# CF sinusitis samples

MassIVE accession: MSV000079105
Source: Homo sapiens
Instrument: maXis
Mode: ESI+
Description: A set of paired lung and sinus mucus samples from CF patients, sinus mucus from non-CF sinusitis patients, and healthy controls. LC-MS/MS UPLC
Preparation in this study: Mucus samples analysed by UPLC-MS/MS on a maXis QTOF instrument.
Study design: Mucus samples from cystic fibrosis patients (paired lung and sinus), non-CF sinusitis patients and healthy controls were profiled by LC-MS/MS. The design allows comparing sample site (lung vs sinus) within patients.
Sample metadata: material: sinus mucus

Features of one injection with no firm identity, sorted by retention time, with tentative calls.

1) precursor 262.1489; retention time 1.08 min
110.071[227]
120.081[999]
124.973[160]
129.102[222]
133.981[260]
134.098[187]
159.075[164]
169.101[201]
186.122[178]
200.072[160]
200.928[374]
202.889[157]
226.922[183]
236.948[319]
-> Unknown.

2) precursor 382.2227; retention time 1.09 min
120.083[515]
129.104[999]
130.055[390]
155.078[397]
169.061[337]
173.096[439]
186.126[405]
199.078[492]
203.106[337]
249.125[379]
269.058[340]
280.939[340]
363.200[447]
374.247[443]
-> Not annotated.

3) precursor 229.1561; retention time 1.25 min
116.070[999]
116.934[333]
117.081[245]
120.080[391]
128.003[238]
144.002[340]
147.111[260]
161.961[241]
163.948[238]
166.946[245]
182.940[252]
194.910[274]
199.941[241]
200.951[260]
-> Not annotated.

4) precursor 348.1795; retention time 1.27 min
102.056[306] C4H8NO2+
105.066[140] C3H9N2O2+
126.055[999] C6H8NO2+
129.104[160] C6H13N2O+
132.102[251] C6H14NO2+
144.067[252]
153.065[131]
154.052[548]
171.079[611] C10H9N3+•
172.071[110]
189.088[652] C7H13N2O4+
190.090[109]
197.131[257]
308.916[113]
-> C14H26N3O7+; most likely C14H25N3O7 as [M+H]+. No structure assigned.
Ranked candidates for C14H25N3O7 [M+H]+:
  Ser-Glu-Ile, CCC(C)C(NC(=O)C(CCC(=O)O)NC(=O)C(N)CO)C(=O)O: 0.18
  Ser-Glu-Leu, CC(C)CC(NC(=O)C(CCC(=O)O)NC(=O)C(N)CO)C(=O)O: 0.14
  Ile-Glu-Ser, CCC(C)C(N)C(=O)NC(CCC(=O)O)C(=O)NC(CO)C(=O)O: 0.05
  not listed: 0.63

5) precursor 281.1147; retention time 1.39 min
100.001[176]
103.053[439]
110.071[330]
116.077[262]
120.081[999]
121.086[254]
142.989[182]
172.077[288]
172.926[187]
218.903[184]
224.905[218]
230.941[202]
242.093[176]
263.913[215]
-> Unknown.

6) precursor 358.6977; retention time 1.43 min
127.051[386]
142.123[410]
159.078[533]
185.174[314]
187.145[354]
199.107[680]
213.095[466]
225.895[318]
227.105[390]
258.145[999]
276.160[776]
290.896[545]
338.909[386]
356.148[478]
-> No confident match or formula.

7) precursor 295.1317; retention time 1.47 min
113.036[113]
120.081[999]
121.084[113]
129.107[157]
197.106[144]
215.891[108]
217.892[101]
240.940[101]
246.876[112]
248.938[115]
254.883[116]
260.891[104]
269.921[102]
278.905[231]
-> Ion formula probably C14H19N2O5+. This scan alone may not settle the call.

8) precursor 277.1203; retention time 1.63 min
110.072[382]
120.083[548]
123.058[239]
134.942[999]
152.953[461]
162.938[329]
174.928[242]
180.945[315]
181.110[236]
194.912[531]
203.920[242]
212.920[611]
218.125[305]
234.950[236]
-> Ion formula probably C14H17N2O4+. This ion alone may not settle the call. Some main peaks are unassigned, so the spectrum may be mixed.

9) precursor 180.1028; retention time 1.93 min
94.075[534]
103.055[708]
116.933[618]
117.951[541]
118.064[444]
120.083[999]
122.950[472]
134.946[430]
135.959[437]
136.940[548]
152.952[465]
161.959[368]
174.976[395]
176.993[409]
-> Ion formula probably C10H14NO2+. Some main peaks are unassigned, so the spectrum may be mixed.

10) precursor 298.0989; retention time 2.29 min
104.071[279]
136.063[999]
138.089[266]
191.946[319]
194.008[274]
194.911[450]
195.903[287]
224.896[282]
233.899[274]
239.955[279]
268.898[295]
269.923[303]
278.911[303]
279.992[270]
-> Unknown.

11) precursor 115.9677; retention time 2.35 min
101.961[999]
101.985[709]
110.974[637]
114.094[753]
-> Reads as inorganic or metal-containing ion.

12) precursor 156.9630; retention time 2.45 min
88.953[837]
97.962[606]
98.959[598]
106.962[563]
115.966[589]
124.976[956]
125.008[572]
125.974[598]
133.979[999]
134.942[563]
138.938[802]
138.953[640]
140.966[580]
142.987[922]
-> Reads as inorganic or metal-containing ion.

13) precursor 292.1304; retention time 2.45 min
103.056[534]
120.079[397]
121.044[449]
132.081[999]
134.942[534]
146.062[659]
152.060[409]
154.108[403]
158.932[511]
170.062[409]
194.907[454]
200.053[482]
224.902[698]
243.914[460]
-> Ion formula probably C14H18N3O4+. This scan alone may not settle the call. Some main peaks are unassigned, so the spectrum may be mixed.

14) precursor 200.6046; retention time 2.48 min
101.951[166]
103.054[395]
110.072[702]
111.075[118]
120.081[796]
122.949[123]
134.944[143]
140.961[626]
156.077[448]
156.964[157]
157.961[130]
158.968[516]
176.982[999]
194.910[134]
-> Unknown.

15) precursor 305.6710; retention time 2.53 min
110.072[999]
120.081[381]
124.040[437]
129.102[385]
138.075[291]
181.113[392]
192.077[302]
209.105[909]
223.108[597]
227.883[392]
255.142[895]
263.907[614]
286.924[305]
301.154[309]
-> No annotation.

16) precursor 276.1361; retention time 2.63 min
110.072[121] C5H8N3+
118.065[224] C8H8N+
119.070[129] C5H11O3+
130.066[196] C9H8N+
132.080[189]
134.942[266]
144.081[156] C10H10N+
146.062[999]
152.956[172]
159.093[185] C10H11N2+
170.061[284] C11H8NO+
175.118[132]
188.072[639] C11H10NO2+ (C3H8N2O lost)
189.074[124]
-> C14H18N3O3+; most likely C14H17N3O3 as [M+H]+. No structure assigned.
Ranked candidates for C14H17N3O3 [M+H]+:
  Alanyl-tryptophan, CC(N)C(=O)NC(Cc1c[nH]c2ccccc12)C(=O)O: 0.30
  tryptophylalanine, CC(NC(=O)C(N)Cc1c[nH]c2ccccc12)C(=O)O: 0.05
  2-(3-aminopropanoylamino)-3-(1H-indol-3-yl)propanoic acid, NCCC(=O)NC(Cc1c[nH]c2ccccc12)C(=O)O (in silico): 0.05
  2-(ethylcarbamoylamino)-3-(1H-indol-3-yl)propanoic acid, CCNC(=O)NC(Cc1c[nH]c2ccccc12)C(=O)O: 0.05
  not listed: 0.55

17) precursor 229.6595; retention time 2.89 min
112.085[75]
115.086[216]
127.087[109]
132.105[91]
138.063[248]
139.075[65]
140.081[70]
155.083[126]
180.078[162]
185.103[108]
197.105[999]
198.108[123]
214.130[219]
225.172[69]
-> Not annotated.

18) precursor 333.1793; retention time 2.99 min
110.072[459] C5H8N3+
120.080[400]
129.104[576] C6H13N2O+
136.077[504] C8H10NO+
156.077[999] C6H10N3O2+
173.130[501] C8H17N2O2+
192.103[170] C11H14NO2+
197.129[332] C10H17N2O2+
215.138[188]
233.152[395] C10H21N2O4+
235.122[211]
237.126[474]
244.128[156]
253.131[396] C11H17N4O3+ (C2H8O3 lost)
-> Ion formula probably C13H25N4O6+. This spectrum alone may not be enough to confirm it.

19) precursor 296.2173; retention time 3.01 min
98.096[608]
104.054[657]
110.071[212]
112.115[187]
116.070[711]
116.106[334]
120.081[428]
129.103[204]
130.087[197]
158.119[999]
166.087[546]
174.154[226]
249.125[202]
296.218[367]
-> Unassigned.

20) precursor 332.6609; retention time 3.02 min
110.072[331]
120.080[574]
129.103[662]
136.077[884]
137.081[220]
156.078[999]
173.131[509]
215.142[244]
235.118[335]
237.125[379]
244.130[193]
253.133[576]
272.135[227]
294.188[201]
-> No confident match or formula.

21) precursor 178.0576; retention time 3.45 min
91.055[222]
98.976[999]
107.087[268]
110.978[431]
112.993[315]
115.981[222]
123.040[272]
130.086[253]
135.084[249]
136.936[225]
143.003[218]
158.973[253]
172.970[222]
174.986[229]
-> Unassigned.

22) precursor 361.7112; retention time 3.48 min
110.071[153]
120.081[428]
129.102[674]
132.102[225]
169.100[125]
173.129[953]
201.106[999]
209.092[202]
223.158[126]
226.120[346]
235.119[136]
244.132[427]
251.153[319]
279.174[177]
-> No annotation.

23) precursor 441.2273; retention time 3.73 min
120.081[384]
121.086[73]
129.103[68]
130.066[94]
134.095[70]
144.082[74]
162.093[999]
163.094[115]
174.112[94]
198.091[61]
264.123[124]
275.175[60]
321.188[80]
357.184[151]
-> No annotation.

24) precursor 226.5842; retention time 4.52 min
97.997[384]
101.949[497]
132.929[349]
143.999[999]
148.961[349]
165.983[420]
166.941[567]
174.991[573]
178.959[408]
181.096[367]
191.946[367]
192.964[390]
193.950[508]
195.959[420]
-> Reads as inorganic or metal-containing ion.

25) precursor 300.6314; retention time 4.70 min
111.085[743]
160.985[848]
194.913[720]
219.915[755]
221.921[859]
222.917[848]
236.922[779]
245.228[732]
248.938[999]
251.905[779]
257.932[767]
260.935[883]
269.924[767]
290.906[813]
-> Reads as inorganic or metal-containing ion.

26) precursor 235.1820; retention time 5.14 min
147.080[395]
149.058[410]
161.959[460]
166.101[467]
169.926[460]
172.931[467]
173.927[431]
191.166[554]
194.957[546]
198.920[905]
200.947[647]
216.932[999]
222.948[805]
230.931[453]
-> No annotation.

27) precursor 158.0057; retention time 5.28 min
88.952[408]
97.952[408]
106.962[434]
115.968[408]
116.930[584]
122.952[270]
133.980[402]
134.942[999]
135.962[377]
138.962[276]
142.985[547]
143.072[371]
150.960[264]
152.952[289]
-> Reads as inorganic or metal-containing ion.

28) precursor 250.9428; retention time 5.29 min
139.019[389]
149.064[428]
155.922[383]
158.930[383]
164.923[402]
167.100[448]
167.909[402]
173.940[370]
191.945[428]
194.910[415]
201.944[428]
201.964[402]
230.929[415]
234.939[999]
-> Reads as inorganic or metal-containing ion.

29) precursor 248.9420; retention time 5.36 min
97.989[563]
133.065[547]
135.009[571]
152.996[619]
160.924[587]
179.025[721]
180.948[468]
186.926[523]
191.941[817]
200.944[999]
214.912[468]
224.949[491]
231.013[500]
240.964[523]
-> No confident match or formula.
